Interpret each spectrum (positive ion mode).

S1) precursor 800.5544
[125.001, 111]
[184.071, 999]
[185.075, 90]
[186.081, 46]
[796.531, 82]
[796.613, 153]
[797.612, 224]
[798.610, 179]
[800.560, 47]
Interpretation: Tentative composition C45H80NNaO7P+. This ion alone may not settle the call. Estimated probability 0.76. RT = 12.2 min

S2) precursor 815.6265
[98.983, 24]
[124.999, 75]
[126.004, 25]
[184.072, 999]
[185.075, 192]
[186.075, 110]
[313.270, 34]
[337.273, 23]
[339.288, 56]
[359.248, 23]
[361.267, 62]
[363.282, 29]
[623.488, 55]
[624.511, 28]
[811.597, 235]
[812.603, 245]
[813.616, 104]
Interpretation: Tentative composition C45H88N2O8P+. RT = 12.2 min

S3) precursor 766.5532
[125.000, 50]
[184.074, 999]
[185.078, 83]
[186.075, 48] [C8H12NO4+]
[311.262, 40]
[337.271, 77] [C21H37O3+]
[575.506, 249] [C37H67O4+ loss of C3H14NO6P]
[576.512, 103]
[577.505, 89]
[623.507, 101]
[624.501, 72]
[629.552, 60]
[762.593, 147]
[763.598, 143]
[764.528, 42]
[766.553, 89] [C40H81NO10P+ (precursor)]
Interpretation: C40H81NO10P+; most likely C40H80NO10P as [M+H]+. No structure assigned. This scan alone may not settle the call. Estimated probability 0.74. RT = 12.4 min

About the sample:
Source: Homo sapiens
MS platform: maXis
Preparation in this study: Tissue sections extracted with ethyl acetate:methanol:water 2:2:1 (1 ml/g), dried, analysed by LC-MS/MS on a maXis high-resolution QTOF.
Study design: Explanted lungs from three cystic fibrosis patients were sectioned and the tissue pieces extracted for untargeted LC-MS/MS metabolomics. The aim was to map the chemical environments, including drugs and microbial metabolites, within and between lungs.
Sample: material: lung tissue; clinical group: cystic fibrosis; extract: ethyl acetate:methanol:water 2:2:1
Project: Cystic Fibrosis Human lung tissue
Keywords: cystic fibrosis, human tissue, lung
